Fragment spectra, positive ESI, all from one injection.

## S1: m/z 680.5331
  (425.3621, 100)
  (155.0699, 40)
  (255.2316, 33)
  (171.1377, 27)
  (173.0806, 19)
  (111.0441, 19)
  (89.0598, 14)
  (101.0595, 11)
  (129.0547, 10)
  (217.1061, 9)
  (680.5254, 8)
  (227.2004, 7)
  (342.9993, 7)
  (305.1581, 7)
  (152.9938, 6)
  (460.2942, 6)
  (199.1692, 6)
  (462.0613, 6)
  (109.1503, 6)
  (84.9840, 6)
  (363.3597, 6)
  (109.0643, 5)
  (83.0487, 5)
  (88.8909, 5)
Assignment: Likely formula C36H70O10 ([M+NH4]+, ion C36H74NO10+). This scan alone may not settle the call. (p = 0.84). RT 8.5 min.
Possible structures for C36H70O10 [M+NH4]+ (probability): CCCCCCCCCCCCCC(=O)OCCOCCOCCOCCOCCOCCOCCOC(=O)CCCCCCC (in silico) 0.16; other 0.84
Fragment ions: 83.0487 = C5H7O+; 101.0595 = C5H9O2+; 109.0643 = C7H9O+; 111.0441 = C6H7O2+; 129.0547 = C6H9O3+; 155.0699 = C8H11O3+; 171.1377 = C10H19O2+; 173.0806 = C8H13O4+; 199.1692 = C12H23O2+; 217.1061 = C10H17O5+; 227.2004 = C14H27O2+; 255.2316 = C16H31O2+; 305.1581 = C14H25O7+; 680.5254 = C36H74NO10+ (precursor)

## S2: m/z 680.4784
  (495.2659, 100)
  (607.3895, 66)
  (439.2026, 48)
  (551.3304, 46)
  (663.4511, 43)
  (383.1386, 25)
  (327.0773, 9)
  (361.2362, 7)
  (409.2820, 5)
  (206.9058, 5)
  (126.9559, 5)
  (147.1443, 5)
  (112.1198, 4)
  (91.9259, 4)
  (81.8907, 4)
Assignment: [M+NH4]+ of C42H63O4P, probably Tris(2,4-di-tert-butylphenyl)phosphate, CC(C)(C)c1ccc(OP(=O)(Oc2ccc(C(C)(C)C)cc2C(C)(C)C)Oc2ccc(C(C)(C)C)cc2C(C)(C)C)c(C(C)(C)C)c1. (p = 0.83). RT 8.6 min.
Possible structures for C42H63O4P [M+NH4]+ (probability): Tris(2,4-di-tert-butylphenyl)phosphate, CC(C)(C)c1ccc(OP(=O)(Oc2ccc(C(C)(C)C)cc2C(C)(C)C)Oc2ccc(C(C)(C)C)cc2C(C)(C)C)c(C(C)(C)C)c1 0.83; other 0.17
Fragment ions: 327.0773 = C18H16O4P+; 439.2026 = C26H32O4P+; 495.2659 = C30H40O4P+; 551.3304 = C34H48O4P+; 607.3895 = C38H56O4P+; 663.4511 = C42H64O4P+

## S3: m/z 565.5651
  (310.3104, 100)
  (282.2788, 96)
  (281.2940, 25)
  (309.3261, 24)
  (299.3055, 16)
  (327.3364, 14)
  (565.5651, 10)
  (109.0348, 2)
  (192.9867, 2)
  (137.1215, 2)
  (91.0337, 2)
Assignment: [M+H]+ of C36H72N2O2; probably N-[2-(hexadecanoylamino)ethyl]octadecanamide, CCCCCCCCCCCCCCCCCC(=O)NCCNC(=O)CCCCCCCCCCCCCCC or a near isomer. Likely class: Fatty Acyls. (p = 0.73). RT 8.7 min.
Possible structures for C36H72N2O2 [M+H]+ (probability): N-[2-(hexadecanoylamino)ethyl]octadecanamide, CCCCCCCCCCCCCCCCCC(=O)NCCNC(=O)CCCCCCCCCCCCCCC 0.73; other 0.27
Fragment ions: 281.2940 = C18H37N2+; 282.2788 = C18H36NO+; 299.3055 = C18H39N2O+; 309.3261 = C20H41N2+; 310.3104 = C20H40NO+; 327.3364 = C20H43N2O+; 565.5651 = C36H73N2O2+ (precursor)

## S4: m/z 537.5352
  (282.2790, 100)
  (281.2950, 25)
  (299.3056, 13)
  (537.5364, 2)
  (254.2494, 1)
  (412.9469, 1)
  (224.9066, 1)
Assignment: [M+H]+ of C34H68N2O2; probably N-[2-(hexadecanoylamino)ethyl]hexadecanamide, CCCCCCCCCCCCCCCC(=O)NCCNC(=O)CCCCCCCCCCCCCCC or a near isomer. Likely class: Fatty Acyls. (p = 0.73). RT 8.8 min.
Possible structures for C34H68N2O2 [M+H]+ (probability): N-[2-(hexadecanoylamino)ethyl]hexadecanamide, CCCCCCCCCCCCCCCC(=O)NCCNC(=O)CCCCCCCCCCCCCCC 0.73; 2-hexyl-N-[2-(2-hexyldecanoylamino)ethyl]decanamide, CCCCCCCCC(CCCCCC)C(=O)NCCNC(=O)C(CCCCCC)CCCCCCCC 0.04; other 0.23
Fragment ions: 281.2950 = C18H37N2+; 282.2790 = C18H36NO+; 299.3056 = C18H39N2O+; 537.5364 = C34H69N2O2+ (precursor)

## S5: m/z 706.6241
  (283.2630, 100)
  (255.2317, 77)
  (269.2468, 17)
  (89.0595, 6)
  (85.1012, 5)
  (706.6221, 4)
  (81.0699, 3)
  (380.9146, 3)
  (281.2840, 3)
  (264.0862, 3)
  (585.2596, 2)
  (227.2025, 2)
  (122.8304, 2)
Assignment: Fragments with one fitting formula: 89.0595 C4H9O2+, 85.1012 C6H13+. Ranked ion formulas (unconfirmed): C46H80N3O2+ (80% of fragment height). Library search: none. RT 9.0 min.

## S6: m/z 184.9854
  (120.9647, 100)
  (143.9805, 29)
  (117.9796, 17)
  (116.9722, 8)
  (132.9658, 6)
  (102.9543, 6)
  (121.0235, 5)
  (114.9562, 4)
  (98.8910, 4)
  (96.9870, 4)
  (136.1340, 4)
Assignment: Likely inorganic or metal-containing ion. (p = 0.80). RT 9.1 min.

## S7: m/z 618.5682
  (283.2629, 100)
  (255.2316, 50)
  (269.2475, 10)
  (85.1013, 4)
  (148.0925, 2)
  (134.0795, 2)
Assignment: Likely formula C36H72O6 ([M+NH4]+, ion C36H76NO6+). (p = 0.78). RT 9.3 min.
Possible structures for C36H72O6 [M+NH4]+ (probability): 2-[2-[2-(2-dodecoxyethoxy)ethoxy]ethoxy]ethyl hexadecanoate, CCCCCCCCCCCCCCCC(=O)OCCOCCOCCOCCOCCCCCCCCCCCC 0.26; CCCCCCCCCCCCCCCCCCCCCCCCCCCC(=O)OCCOCCOCCOCCO (in silico) 0.09; other 0.65
Fragment ions: 255.2316 = C16H31O2+; 269.2475 = C17H33O2+; 283.2629 = C18H35O2+

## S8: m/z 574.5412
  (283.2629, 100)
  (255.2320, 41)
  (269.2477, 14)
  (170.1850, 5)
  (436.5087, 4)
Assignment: Likely formula C34H68O5 ([M+NH4]+, ion C34H72NO5+). Likely class: Fatty Acyls. (p = 0.76). RT 9.6 min.
Possible structures for C34H68O5 [M+NH4]+ (probability): 2-[2-(2-tetradecoxyethoxy)ethoxy]ethyl tetradecanoate, CCCCCCCCCCCCCCOCCOCCOCCOC(=O)CCCCCCCCCCCCC 0.22; 2-[2-(2-dodecoxyethoxy)ethoxy]ethyl hexadecanoate, CCCCCCCCCCCCCCCC(=O)OCCOCCOCCOCCCCCCCCCCCC 0.13; CCCCCCCCCCCCCCCCCCCCCCCCCCCC(=O)OCCOCCOCCO (in silico) 0.09; other 0.56
Fragment ions: 255.2320 = C16H31O2+; 269.2477 = C17H33O2+; 283.2629 = C18H35O2+

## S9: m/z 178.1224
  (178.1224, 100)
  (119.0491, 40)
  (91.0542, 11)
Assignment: Composition C11H16NO+; not identified further. (p = 1.00). RT 9.7 min.
Fragment ions: 91.0542 = C7H7+; 119.0491 = C8H7O+; 178.1224 = C11H16NO+ (precursor)

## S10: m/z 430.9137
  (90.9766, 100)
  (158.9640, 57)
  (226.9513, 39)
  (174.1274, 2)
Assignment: Reads as salt cluster ion (C6H6O12Na7+). (p = 0.84). RT 9.7 min.

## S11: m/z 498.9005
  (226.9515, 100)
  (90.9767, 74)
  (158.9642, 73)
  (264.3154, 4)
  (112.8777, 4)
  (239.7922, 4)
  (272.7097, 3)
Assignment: Reads as salt cluster ion (C7H3O10F6Na6+). (p = 0.96). RT 9.7 min.

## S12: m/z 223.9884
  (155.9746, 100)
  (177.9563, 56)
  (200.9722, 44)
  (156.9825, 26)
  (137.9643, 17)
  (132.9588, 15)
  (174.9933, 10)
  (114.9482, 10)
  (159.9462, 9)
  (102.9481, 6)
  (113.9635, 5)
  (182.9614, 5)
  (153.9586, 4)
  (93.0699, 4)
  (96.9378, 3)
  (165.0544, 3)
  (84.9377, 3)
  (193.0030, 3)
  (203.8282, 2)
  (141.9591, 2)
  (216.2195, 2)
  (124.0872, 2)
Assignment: Likely inorganic or metal-containing ion. (p = 0.80). RT 9.7 min.

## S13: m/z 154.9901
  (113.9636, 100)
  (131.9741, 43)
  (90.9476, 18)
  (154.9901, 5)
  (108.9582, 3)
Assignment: Likely inorganic or metal-containing ion. (p = 0.80). RT 9.7 min.

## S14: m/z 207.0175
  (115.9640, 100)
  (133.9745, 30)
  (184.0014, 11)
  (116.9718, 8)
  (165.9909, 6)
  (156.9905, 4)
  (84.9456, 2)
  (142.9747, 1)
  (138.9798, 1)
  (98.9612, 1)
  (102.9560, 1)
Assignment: Likely inorganic or metal-containing ion. This scan alone may not settle the call. (p = 0.78). RT 9.7 min.

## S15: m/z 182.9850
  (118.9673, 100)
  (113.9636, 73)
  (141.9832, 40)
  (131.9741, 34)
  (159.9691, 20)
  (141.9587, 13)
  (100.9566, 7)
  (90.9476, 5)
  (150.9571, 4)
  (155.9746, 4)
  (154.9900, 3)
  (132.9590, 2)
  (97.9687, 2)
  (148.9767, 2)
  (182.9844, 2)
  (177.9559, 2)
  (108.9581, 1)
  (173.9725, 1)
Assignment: Likely inorganic or metal-containing ion. (p = 0.80). RT 9.8 min.

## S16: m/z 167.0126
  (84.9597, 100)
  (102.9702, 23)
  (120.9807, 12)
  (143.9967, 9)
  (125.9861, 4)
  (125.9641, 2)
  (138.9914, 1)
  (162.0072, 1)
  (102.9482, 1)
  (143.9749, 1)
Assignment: Likely inorganic or metal-containing ion. (p = 0.80). RT 9.8 min.

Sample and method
Study organism: Homo sapiens
Instrument: Q Exactive
Preparation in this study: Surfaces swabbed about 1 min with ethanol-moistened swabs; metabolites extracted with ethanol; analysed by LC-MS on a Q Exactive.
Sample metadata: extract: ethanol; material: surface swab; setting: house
Data set: Homechem LCMS data
